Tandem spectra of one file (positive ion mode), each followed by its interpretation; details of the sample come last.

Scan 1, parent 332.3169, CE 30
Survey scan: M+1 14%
57.070 ... 146 = C4H9+
75.025 ... 46
88.076 ... 292 = C4H10NO+
114.073 ... 137
150.113 ... 201 = C6H16NO3+
269.308 ... 51
270.280 ... 208 = C17H36NO+ (loss of C2H6O2)
281.259 ... 51
296.274 ... 50
332.318 ... 999 = C19H42NO3+ precursor
Likely formula C19H41NO3 ([M+H]+, ion C19H42NO3+). Confidence 0.87. Eluted at 311 s.
Chance of each structure for C19H41NO3 [M+H]+: CCCCCCCCCCCCCN(CCO)CCOCCO (in silico) (18%); other (82%)

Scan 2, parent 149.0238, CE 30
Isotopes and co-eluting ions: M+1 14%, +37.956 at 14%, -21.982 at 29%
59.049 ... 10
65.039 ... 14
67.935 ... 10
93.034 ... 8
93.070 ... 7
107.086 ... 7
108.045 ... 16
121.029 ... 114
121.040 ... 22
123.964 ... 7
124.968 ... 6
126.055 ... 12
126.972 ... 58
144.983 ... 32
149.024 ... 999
Ion formula C8H5O3+; adduct and structure open. Possibly formed in the source. Eluted at 309 s.

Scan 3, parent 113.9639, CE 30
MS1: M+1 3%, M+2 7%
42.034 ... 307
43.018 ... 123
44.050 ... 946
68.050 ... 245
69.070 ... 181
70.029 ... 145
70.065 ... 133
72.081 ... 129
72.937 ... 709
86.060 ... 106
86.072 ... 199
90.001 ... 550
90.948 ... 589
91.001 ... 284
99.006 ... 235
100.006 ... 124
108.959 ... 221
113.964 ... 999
Likely iron adduct ion: FeC2H4NO+. Confidence 0.97. Eluted at 308 s.

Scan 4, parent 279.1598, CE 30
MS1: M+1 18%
57.070 ... 77 = C4H9+
59.049 ... 42 = C3H7O+
67.054 ... 29
71.086 ... 22
81.070 ... 68 = C6H9+
93.070 ... 25
95.086 ... 71 = C7H11+
109.101 ... 44 = C8H13+
118.897 ... 18
123.118 ... 41 = C9H15+
149.024 ... 999 = C8H5O3+
150.027 ... 51
178.229 ... 21
190.050 ... 32
198.906 ... 18
219.058 ... 70
221.117 ... 23
279.158 ... 44 = C16H23O4+ precursor
[M+H]+ of C16H22O4; a weak lead is Dibutyl phthalate, CCCCOC(=O)c1ccccc1C(=O)OCCCC or something close to it. Likely class: Benzene and substituted derivatives. Confidence 0.65. Eluted at 308 s.
Chance of each structure for C16H22O4 [M+H]+: Dibutyl phthalate, CCCCOC(=O)c1ccccc1C(=O)OCCCC (65%); Diisobutyl phthalate, CC(C)COC(=O)c1ccccc1C(=O)OCC(C)C (8%); other (27%)

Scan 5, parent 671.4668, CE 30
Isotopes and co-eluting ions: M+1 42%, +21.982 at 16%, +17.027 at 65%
81.070 ... 569 = C6H9+
95.086 ... 672 = C7H11+
148.040 ... 487
169.890 ... 519
261.222 ... 999 = C18H29O+
313.276 ... 710
Probably PA 34:3, C37H67O8P, as [M+H]+. Confidence 0.82. Eluted at 311 s.

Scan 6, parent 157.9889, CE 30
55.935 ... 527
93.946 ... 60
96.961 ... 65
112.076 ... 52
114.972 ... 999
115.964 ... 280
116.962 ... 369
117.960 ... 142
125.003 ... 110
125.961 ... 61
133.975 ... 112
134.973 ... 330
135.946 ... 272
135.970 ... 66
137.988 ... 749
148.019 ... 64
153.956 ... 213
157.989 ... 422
Reads as inorganic or metal-containing ion. Confidence 0.80. Eluted at 310 s.

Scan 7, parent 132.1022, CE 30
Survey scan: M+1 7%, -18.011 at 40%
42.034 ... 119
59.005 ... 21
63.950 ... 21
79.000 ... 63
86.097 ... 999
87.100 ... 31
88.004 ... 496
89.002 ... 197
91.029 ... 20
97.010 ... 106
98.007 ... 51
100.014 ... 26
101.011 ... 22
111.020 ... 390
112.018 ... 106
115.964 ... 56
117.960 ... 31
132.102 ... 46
Ion formula C6H14NO2+; adduct and structure open. This scan alone may not settle the call. Some main peaks are unassigned, so the spectrum may be mixed. Eluted at 310 s.

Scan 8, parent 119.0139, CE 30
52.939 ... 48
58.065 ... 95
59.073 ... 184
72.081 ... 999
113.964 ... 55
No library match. No confident formula. The spectrum may be mixed. Eluted at 307 s.

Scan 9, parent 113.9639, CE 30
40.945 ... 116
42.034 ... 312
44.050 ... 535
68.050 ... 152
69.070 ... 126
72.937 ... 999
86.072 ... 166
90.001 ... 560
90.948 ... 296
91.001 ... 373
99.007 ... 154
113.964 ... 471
Likely iron adduct ion: FeC2H4NO+. This scan alone may not settle the call. Confidence 0.95. Eluted at 312 s.

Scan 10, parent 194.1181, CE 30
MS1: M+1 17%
45.034 ... 41 = C2H5O+
58.065 ... 264 = C3H8N+
67.029 ... 49
89.060 ... 50
93.070 ... 24 = C7H9+
107.086 ... 21
121.101 ... 54 = C9H13+ (loss of C2H3NO2)
133.101 ... 19
135.044 ... 567 = C8H7O2+ (loss of C3H9N)
135.117 ... 28 = C10H15+ (loss of CHNO2)
136.048 ... 32
137.096 ... 56 = C9H13O+ (loss of C2H3NO)
149.133 ... 22
153.078 ... 549
163.039 ... 121
176.071 ... 101
177.129 ... 19
194.118 ... 999 = C11H16NO2+ precursor
Likely formula C11H15NO2 ([M+H]+, ion C11H16NO2+). Confidence 0.77. Eluted at 309 s.
Chance of each structure for C11H15NO2 [M+H]+: 1,3-Benzodioxolylbutanamine, CCC(N)Cc1ccc2c(c1)OCO2 (14%); CNC(C)Cc1cccc(C(=O)O)c1 (in silico) (3%); CC(N)CCc1ccc2cc1OCO2 (3%); other (80%)

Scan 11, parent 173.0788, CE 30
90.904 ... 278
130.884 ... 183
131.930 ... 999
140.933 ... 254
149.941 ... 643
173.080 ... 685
Reads as inorganic or metal-containing ion. This scan alone may not settle the call. Confidence 0.78. The spectrum may be mixed. Eluted at 310 s.

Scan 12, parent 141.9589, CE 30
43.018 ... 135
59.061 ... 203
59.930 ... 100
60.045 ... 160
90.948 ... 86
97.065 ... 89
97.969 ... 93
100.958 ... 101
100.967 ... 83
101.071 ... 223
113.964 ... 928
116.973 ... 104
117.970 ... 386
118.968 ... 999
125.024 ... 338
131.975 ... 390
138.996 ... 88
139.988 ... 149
Reads as inorganic or metal-containing ion. Confidence 0.80. Eluted at 312 s.

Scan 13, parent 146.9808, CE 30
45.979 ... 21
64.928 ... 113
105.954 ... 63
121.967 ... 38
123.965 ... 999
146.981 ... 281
Likely magnesium adduct ion: MgC2H4N2O2Cl+. Confidence 0.69. Eluted at 311 s.

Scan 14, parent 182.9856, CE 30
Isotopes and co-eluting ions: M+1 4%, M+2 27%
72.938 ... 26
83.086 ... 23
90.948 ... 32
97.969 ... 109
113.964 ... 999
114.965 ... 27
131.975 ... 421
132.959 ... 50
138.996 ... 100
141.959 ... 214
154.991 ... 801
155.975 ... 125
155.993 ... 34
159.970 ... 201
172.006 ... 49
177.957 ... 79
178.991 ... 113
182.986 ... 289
Reads as inorganic or metal-containing ion. Confidence 0.80. Eluted at 310 s.

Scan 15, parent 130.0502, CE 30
42.034 ... 163 = C2H4N+ (loss of C3H4O3)
57.070 ... 112
74.097 ... 120
84.045 ... 999 = C4H6NO+ (loss of CH2O2)
84.081 ... 101
85.007 ... 34
85.040 ... 41
86.096 ... 32
87.004 ... 41
87.055 ... 80
88.005 ... 41
108.023 ... 104
111.021 ... 58
112.076 ... 49
126.973 ... 141
130.050 ... 318 = C5H8NO3+ precursor
[M+H]+ of C5H7NO3, probably Pyroglutamic acid, O=C1CCC(C(=O)O)N1. Likely class: Carboxylic acids and derivatives. Confidence 0.73. The spectrum may be mixed. Eluted at 311 s.
Chance of each structure for C5H7NO3 [M+H]+: Pyroglutamic acid, O=C1CCC(C(=O)O)N1 (73%); other (27%)

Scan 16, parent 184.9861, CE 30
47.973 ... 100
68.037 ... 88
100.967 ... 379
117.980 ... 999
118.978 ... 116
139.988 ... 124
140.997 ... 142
Reads as inorganic or metal-containing ion. Confidence 0.80. Eluted at 310 s.

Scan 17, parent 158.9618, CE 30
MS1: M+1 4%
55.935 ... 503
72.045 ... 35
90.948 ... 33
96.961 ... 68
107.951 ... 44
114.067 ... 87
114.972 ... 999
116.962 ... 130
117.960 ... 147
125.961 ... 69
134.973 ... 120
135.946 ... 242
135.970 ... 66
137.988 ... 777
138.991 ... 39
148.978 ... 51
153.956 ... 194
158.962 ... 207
Reads as inorganic or metal-containing ion. Confidence 0.80. Eluted at 309 s.

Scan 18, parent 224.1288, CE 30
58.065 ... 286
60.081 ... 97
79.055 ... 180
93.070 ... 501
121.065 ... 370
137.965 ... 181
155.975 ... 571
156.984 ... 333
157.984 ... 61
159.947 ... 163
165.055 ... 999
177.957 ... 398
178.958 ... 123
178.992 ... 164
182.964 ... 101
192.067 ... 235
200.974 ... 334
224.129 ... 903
Tentative composition C12H18NO3+. The spectrum may be mixed. Eluted at 312 s.

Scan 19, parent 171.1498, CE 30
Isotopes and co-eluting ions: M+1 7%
46.065 ... 999 = C2H8N+
59.090 ... 117
68.929 ... 113
72.045 ... 716 = C3H6NO+ (loss of C6H13N)
83.086 ... 278 = C6H11+ from *C1CCCCC1
89.071 ... 898 = C3H9N2O+ (loss of C6H10)
129.937 ... 114
130.967 ... 173
148.977 ... 191
171.150 ... 907 = C9H19N2O+ precursor
[M+H]+ of C9H18N2O, probably 3-Cyclohexyl-1,1-dimethylurea, CN(C)C(=O)NC1CCCCC1. Likely class: Organic carbonic acids and derivatives. Confidence 0.89. Eluted at 309 s.
Chance of each structure for C9H18N2O [M+H]+: 3-Cyclohexyl-1,1-dimethylurea, CN(C)C(=O)NC1CCCCC1 (89%); other (11%)

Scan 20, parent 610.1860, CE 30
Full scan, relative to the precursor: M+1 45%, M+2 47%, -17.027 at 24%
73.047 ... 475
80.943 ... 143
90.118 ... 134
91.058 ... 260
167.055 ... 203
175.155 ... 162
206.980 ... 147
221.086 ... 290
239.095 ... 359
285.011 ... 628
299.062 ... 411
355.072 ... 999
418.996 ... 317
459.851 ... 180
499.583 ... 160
Reads as siloxane background ion. Confidence 0.95. Eluted at 311 s.

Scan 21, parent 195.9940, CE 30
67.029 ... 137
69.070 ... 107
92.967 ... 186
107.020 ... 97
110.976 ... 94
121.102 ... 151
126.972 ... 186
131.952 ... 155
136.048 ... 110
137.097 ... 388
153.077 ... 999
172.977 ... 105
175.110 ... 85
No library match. No confident formula. Eluted at 308 s.

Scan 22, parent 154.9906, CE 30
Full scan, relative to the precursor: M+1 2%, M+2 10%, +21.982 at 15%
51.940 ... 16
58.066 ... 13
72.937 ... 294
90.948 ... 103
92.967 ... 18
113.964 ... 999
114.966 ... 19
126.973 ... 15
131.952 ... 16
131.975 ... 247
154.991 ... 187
Reads as inorganic or metal-containing ion. Confidence 0.80. Eluted at 308 s.

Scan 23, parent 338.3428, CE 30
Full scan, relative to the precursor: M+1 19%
55.054 ... 433 = C4H7+
57.070 ... 818 = C4H9+
69.070 ... 793 = C5H9+
81.070 ... 473 = C6H9+
83.086 ... 999 = C6H11+
95.086 ... 438 = C7H11+
97.101 ... 486 = C7H13+
109.101 ... 599 = C8H13+
128.108 ... 534 = C7H14NO+
152.087 ... 375
272.100 ... 424
338.343 ... 990 = C22H44NO+ precursor
Ion formula C22H44NO+; adduct and structure open. This scan alone may not settle the call. Confidence 0.98. Eluted at 310 s.

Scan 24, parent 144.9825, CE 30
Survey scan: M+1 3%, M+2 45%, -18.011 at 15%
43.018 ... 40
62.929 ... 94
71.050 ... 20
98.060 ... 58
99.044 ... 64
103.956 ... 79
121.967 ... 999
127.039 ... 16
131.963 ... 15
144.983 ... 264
Reads as inorganic or metal-containing ion. Confidence 0.80. Eluted at 311 s.

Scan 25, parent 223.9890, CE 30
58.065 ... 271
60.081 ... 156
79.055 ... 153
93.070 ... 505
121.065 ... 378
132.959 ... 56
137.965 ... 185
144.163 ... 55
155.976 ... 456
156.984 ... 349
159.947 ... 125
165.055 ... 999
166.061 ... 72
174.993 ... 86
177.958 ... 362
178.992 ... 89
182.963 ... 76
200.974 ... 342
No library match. No confident formula. Eluted at 308 s.

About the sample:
MS platform: Thermo Orbitrap Exploris 120
Study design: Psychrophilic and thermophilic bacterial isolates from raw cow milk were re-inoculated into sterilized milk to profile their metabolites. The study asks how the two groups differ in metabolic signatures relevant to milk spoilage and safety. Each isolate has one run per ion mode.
Material: sterilized milk culture
Group: thermophile
Method: positive ion mode
Strain: isolate BR2
Treatment: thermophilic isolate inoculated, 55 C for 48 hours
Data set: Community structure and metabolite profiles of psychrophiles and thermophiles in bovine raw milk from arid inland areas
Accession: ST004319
